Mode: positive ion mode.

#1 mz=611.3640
Major, over 33%:
499.2398 [C32H36O3P+]
Moderate, 8 to 33%:
555.3024 [C36H44O3P+ loss of C4H8]	443.1772 [C28H28O3P+]
Minor, up to 8%:
611.3649 [precursor]
Identity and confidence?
Best ion formula, uncertain: C40H52O3P+. Likely class: Benzene and substituted derivatives. Elutes at 15.7 min.
Possible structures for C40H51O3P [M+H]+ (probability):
  CC(C)(C)c1ccc(OP(Oc2ccc(-c3ccccc3)cc2)Oc2ccc(C(C)(C)C)cc2C(C)(C)C)c(C(C)(C)C)c1 (in silico): 10%
  other: 90%

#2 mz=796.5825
Major, over 33%:
183.9919 [C7H5O4P+•]	736.4961
Moderate, 8 to 33%:
737.4866
Minor, up to 8%:
612.4848	735.4976	613.5173	510.3737	526.2598	611.4754
Annotation?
Best ion formula, uncertain: C45H83NO8P+. This scan alone may not settle the call. Elutes at 19.6 min.

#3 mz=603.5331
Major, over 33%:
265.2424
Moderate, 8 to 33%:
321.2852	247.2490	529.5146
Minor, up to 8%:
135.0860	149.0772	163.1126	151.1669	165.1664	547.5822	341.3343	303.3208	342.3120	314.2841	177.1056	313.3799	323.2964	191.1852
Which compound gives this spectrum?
Best ion formula, uncertain: C39H71O4+. This scan alone may not settle the call. Some main peaks are unassigned, so the spectrum may be mixed. Elutes at 16.9 min.

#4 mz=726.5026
Major, over 33%:
146.9818 [C2H5NaO4P+]	543.4380	521.4563 [C33H61O4+]
Moderate, 8 to 33%:
667.4307 [C35H65NaO8P+ loss of C3H9N]	726.5035 [precursor]
Minor, up to 8%:
184.0734	439.2221 [C21H37NaO6P+]	413.2065	237.2216	211.2057	450.2990	95.0853
What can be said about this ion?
Ion C38H74NNaO8P+, likely [M+Na]+ of C38H74NO8P; structure open. Elutes at 16.1 min.

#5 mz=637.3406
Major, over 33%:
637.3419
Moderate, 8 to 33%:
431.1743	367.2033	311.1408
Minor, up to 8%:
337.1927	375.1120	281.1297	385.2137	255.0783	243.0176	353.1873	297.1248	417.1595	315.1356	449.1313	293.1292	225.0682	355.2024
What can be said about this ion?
Candidate ion formulas, none certain: C34H55O7P2+ (97% of fragment height). If right, neutral C34H54O7P2, [M+H]+. If C34H55O7P2+: main product ions: 431.1743 C20H33O6P2+, 375.1120 C16H25O6P2+, 367.2033 C20H32O4P+, 337.1927 C19H30O3P+, 311.1408 C16H24O4P+, 281.1297 C15H22O3P+, 255.0783 C12H16O4P+. Elutes at 15.6 min.

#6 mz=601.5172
Major, over 33%:
313.2735 [C19H37O3+]	601.5182 [precursor]
Moderate, 8 to 33%:
95.0851 [C7H11+]	93.0695 [C7H9+]	109.1009 [C8H13+]	121.1010 [C9H13+]	107.0853 [C8H11+]	135.1167 [C10H15+]	123.1167 [C9H15+]	205.1949 [C15H25+]	239.2368 [C16H31O+]	341.3049 [C21H41O3+]	97.1008 [C7H13+]	367.2837 [C22H39O4+]
Minor, up to 8%:
271.2419 [C20H31+]	131.0854 [C10H11+]	119.0853 [C9H11+]	91.0538 [C7H7+]
Which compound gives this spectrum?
Best ion formula, uncertain: C39H69O4+. Elutes at 16.6 min.

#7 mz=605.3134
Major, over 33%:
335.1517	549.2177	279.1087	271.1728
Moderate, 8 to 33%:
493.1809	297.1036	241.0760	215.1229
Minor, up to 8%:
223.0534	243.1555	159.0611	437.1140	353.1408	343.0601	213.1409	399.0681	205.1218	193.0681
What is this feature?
Composition C33H51O6P2+; not identified further. This scan alone may not settle the call. Elutes at 20.1 min.

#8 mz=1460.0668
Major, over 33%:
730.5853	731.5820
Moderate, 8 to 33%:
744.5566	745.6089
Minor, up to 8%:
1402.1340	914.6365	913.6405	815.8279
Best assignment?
Composition C80H153N2O16P2+; not identified further. Another ion of the same compound would help confirm this. Some main peaks are unassigned, so the spectrum may be mixed. Elutes at 16.8 min.

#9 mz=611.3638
Major, over 33%:
499.2397 [C32H36O3P+]
Moderate, 8 to 33%:
555.3026 [C36H44O3P+ loss of C4H8]	443.1770 [C28H28O3P+]
Minor, up to 8%:
611.3643 [precursor]
Best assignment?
Best ion formula, uncertain: C40H52O3P+. Likely class: Benzene and substituted derivatives. Elutes at 16.3 min.
Possible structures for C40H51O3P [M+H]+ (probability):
  CC(C)(C)c1ccc(OP(Oc2ccc(-c3ccccc3)cc2)Oc2ccc(C(C)(C)C)cc2C(C)(C)C)c(C(C)(C)C)c1 (in silico): 10%
  other: 90%

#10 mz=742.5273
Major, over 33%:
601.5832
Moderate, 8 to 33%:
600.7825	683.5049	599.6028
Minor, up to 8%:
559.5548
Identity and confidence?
Composition C41H75NO8P+; not identified further. What was isolated is the M+2 isotope of that ion. Elutes at 19.1 min.

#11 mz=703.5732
Major, over 33%:
184.0162 [C7H7NO3P+]
Moderate, 8 to 33%:
562.4775	685.5223
Minor, up to 8%:
561.4495
Identity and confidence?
Probably PE-Cer 37:1;O2, C39H79N2O6P, as [M+H]+. This scan alone may not settle the call. Elutes at 17.9 min.

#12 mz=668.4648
Major, over 33%:
308.2352 [C15H35NO3P+]	361.2916
Moderate, 8 to 33%:
650.4994
Minor, up to 8%:
210.2132	269.2327	527.4965	484.3052
Which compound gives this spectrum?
Composition C37H67NO7P+; not identified further. This scan alone may not settle the call. Elutes at 15.8 min.

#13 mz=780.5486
Major, over 33%:
597.4845	721.4771 [C39H71NaO8P+ loss of C3H9N]	146.9817 [C2H5NaO4P+]	780.5502 [precursor]
Moderate, 8 to 33%:
575.5029	184.0732
Minor, up to 8%:
465.2362	439.2210
Identity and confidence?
Ion C42H80NNaO8P+, likely [M+Na]+ of C42H80NO8P; structure open. Likely class: Glycerophospholipids. Elutes at 18.9 min.

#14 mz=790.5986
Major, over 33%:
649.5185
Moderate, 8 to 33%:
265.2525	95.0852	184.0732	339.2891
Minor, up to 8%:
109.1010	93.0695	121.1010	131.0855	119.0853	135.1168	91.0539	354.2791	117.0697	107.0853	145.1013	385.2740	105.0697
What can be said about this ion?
By mass alone: 135.1168 C10H15+, 131.0855 C10H11+, 121.1010 C9H13+, 119.0853 C9H11+, 117.0697 C9H9+, 109.1010 C8H13+, 95.0852 C7H11+, 93.0695 C7H9+, 91.0539 C7H7+. Elutes at 18.7 min.

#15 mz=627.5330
Major, over 33%:
341.3052 [C21H41O3+]	339.2893 [C21H39O3+]	627.5349 [precursor]	95.0853 [C7H11+]	121.1012 [C9H13+]	109.1011 [C8H13+]	93.0697 [C7H9+]
Moderate, 8 to 33%:
107.0854 [C8H11+]	135.1168 [C10H15+]	119.0855 [C9H11+]	97.1010 [C7H13+]	133.1013 [C10H13+]	91.0540 [C7H7+]	123.1168 [C9H15+]	105.0698 [C8H9+]	203.1795 [C15H23+]	205.1952 [C15H25+]	149.1326 [C11H17+]
Annotation?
Best ion formula, uncertain: C41H71O4+. Elutes at 16.9 min.

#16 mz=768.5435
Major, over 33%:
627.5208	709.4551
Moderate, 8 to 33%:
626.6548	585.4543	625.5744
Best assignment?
Composition C43H77NO8P+; not identified further. What was isolated is the M+2 isotope of that ion. Elutes at 19.3 min.

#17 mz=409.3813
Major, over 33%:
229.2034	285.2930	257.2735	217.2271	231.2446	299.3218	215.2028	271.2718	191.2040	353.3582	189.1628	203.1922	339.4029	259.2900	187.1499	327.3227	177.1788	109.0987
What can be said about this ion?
Best ion formula, uncertain: C30H49+. This scan alone may not settle the call. Some main peaks are unassigned, so the spectrum may be mixed. Elutes at 19.2 min.

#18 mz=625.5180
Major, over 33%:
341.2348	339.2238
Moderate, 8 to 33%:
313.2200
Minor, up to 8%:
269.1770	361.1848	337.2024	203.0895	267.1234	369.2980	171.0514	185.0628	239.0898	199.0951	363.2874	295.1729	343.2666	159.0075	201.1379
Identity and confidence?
Composition C41H69O4+; not identified further. This scan alone may not settle the call. Some main peaks are unassigned, so the spectrum may be mixed. Elutes at 15.8 min.

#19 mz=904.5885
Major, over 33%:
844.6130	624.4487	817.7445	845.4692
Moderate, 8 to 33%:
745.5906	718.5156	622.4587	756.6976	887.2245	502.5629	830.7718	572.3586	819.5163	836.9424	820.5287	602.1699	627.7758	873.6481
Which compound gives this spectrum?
Best ion formula, uncertain: C47H87NO13P+. Elutes at 17.3 min.

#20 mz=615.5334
Major, over 33%:
341.3051 [C21H41O3+]	615.5345 [precursor]	95.0853 [C7H11+]
Moderate, 8 to 33%:
327.2893 [C20H39O3+]	93.0696 [C7H9+]	109.1011 [C8H13+]	121.1012 [C9H13+]	107.0854 [C8H11+]	191.1796 [C14H23+]	135.1168 [C10H15+]	97.1009 [C7H13+]	123.1168 [C9H15+]	395.3154 [C24H43O4+]	257.2260 [C19H29+]
Minor, up to 8%:
119.0854 [C9H11+]	159.1165 [C12H15+]	145.1014 [C11H13+]	131.0857 [C10H11+]
Best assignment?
Best ion formula, uncertain: C40H71O4+. Likely class: Glycerolipids. Elutes at 17.6 min.

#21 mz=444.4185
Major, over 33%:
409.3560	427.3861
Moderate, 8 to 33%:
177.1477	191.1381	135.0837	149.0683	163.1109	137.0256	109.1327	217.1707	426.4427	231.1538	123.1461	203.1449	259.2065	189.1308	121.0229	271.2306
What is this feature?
Best ion formula, uncertain: C30H54NO+. Some main peaks are unassigned, so the spectrum may be mixed. Elutes at 19.2 min.

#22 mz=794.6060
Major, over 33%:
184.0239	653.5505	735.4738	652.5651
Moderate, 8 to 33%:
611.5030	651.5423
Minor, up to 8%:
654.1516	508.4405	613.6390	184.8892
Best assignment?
Best ion formula, uncertain: C46H85NO7P+. This scan alone may not settle the call. Elutes at 19.9 min.

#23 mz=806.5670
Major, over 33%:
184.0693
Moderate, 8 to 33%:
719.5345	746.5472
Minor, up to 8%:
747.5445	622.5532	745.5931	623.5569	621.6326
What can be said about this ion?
Best ion formula, uncertain: C46H81NO8P+. Elutes at 17.7 min.

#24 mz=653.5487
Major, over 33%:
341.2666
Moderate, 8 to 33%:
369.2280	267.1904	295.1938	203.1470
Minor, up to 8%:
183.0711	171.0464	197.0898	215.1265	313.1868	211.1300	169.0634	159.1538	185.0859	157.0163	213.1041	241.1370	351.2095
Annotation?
Composition C43H73O4+; not identified further. This scan alone may not settle the call. Elutes at 18.0 min.

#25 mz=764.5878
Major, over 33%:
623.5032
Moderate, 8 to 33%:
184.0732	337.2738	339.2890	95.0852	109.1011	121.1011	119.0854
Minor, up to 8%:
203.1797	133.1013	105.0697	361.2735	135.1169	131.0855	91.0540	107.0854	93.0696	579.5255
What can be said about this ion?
By mass alone: 135.1169 C10H15+, 133.1013 C10H13+, 131.0855 C10H11+, 121.1011 C9H13+, 119.0854 C9H11+, 109.1011 C8H13+, 107.0854 C8H11+, 105.0697 C8H9+, 95.0852 C7H11+, 93.0696 C7H9+, 91.0540 C7H7+. Elutes at 18.0 min.

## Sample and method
Species: Homo sapiens
Acquired on: LTQ Orbitrap Velos
Material: cultured cells (lipid extract)
Strain: Huh7 cell line
Time: 48 h post infection
Method: positive ion mode lipidomics, LC-MS/MS
Treatment: mock infection
Study: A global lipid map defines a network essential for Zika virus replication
